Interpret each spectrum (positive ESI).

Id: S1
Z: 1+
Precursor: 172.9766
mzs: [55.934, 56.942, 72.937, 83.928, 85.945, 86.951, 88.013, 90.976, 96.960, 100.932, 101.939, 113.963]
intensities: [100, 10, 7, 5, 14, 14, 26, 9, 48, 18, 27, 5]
Likely inorganic or metal-containing ion. Confidence 0.80. Observed at 0.3 min.

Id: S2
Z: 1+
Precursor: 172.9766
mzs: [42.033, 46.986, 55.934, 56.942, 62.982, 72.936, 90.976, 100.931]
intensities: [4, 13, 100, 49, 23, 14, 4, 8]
Likely inorganic or metal-containing ion. Confidence 0.80. Observed at 0.3 min.

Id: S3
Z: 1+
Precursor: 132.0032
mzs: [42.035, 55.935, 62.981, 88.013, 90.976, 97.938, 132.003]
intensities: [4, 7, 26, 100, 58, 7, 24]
Likely inorganic or metal-containing ion. This scan alone may not settle the call. Confidence 0.78. Observed at 0.3 min.

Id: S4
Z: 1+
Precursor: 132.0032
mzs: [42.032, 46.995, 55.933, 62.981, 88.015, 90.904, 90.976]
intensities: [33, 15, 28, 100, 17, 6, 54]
Likely inorganic or metal-containing ion. Confidence 0.80. Observed at 0.3 min.

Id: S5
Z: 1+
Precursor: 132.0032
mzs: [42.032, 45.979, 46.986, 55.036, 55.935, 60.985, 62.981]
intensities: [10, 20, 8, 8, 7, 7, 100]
Likely inorganic or metal-containing ion. Confidence 0.80. Observed at 0.3 min.

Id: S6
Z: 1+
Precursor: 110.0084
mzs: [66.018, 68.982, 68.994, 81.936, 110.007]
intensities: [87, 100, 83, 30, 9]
Best ion formula, uncertain: CH4NO5+. Much of the strong signal is not assigned to this ion. Observed at 0.3 min.

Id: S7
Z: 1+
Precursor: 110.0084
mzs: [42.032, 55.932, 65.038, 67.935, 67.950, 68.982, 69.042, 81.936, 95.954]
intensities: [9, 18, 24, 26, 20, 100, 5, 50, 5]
Likely inorganic or metal-containing ion. Confidence 0.80. Observed at 0.3 min.

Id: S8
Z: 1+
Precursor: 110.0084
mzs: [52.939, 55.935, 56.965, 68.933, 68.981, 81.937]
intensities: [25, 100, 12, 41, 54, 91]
Likely inorganic or metal-containing ion. Confidence 0.80. Observed at 0.3 min.

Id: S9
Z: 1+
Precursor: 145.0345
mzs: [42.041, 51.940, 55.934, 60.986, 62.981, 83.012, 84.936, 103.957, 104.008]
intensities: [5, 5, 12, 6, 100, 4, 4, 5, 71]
Likely inorganic or metal-containing ion. This scan alone may not settle the call. Confidence 0.63. Observed at 0.3 min.

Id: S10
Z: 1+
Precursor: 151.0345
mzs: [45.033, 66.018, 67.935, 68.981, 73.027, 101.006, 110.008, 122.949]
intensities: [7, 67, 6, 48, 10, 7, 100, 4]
Fragments with one fitting formula: 73.027 C3H5O2+, 45.033 C2H5O+. Observed at 0.3 min.

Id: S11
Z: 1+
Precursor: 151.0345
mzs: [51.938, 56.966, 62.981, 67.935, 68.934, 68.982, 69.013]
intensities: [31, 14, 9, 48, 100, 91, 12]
Likely inorganic or metal-containing ion. This scan alone may not settle the call. Confidence 0.71. Observed at 0.3 min.

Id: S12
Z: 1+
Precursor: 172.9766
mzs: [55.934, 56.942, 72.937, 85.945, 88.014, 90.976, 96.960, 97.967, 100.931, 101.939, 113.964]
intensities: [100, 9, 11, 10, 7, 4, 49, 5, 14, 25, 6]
Likely inorganic or metal-containing ion. Confidence 0.80. Observed at 0.3 min.

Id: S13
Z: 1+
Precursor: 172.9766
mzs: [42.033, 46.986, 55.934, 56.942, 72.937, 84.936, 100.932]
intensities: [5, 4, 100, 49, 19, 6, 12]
Likely inorganic or metal-containing ion. Confidence 0.80. Observed at 0.3 min.

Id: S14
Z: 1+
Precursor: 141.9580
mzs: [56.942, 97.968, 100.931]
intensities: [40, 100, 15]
Likely inorganic or metal-containing ion. Confidence 0.80. Observed at 0.3 min.

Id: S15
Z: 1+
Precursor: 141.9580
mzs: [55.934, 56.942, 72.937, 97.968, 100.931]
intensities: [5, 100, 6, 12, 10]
Likely inorganic or metal-containing ion. Confidence 0.80. Observed at 0.3 min.

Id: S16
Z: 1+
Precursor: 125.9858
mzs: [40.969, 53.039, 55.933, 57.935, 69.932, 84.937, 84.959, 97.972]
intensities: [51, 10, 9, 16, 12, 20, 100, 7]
Likely inorganic or metal-containing ion. Confidence 0.80. Observed at 0.3 min.

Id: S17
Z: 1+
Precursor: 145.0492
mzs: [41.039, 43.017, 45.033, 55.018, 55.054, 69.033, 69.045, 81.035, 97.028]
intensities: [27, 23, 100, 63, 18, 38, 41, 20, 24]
ion: ["C3H5+", "C2H3O+", "C2H5O+", "C3H3O+ (C3H6O3 lost)", "C4H7+ (C2H2O4 lost)", "C4H5O+ (C2H4O3 lost)", null, "C5H5O+ (CH2O2 + H2O lost)", "C5H5O2+ (CH4O2 lost)"]
Best ion formula, uncertain: C6H9O4+. Confidence 0.86. Observed at 0.4 min.

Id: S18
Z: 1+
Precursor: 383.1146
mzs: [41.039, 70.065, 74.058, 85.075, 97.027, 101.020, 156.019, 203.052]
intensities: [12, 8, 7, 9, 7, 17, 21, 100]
Losses from the precursor: C6H12O6 to 203.052. Fragments with one fitting formula: 85.075 C4H9N2+, 70.065 C4H8N+, 41.039 C3H5+. Candidate ion formulas, none certain: C14H19N6O5S+, score 0.11. Observed at 0.4 min.

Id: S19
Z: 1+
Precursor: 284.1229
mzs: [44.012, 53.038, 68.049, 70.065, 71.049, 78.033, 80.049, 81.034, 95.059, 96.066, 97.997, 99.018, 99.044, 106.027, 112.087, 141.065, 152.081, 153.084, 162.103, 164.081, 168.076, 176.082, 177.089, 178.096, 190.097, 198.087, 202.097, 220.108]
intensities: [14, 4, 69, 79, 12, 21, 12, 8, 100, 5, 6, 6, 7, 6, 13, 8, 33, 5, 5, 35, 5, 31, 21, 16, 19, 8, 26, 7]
ion: ["CH2NO+", "C4H5+", "C4H6N+", "C4H8N+", "C4H7O+", "C5H4N+", "C5H6N+", "C5H5O+", "C5H7N2+", null, null, "C3H3N2O2+", "C5H7O2+", "C6H4NO+", "C5H10N3+", "C6H9N2O2+", "C7H10N3O+", null, "C9H12N3+", "C8H10N3O+", "C7H10N3O2+", "C9H10N3O+", null, "C9H12N3O+", "C10H12N3O+ (C2H6O4 lost)", "C8H12N3O3+ (C4H6O2 lost)", "C11H12N3O+ (CH6O4 lost)", "C11H14N3O2+ (CH2O2 + H2O lost)"]
Best ion formula, uncertain: C12H18N3O5+. Confidence 0.54. Observed at 0.5 min.

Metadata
Organism or sample type: Penicillium atrosanguineum
Mass spectrometer: 6545 Q-TOF LC/MS
Time: 11 days
Extract: methanol 1:1
Medium: MEA
Genotype: wild type
Strain: 34669
Title: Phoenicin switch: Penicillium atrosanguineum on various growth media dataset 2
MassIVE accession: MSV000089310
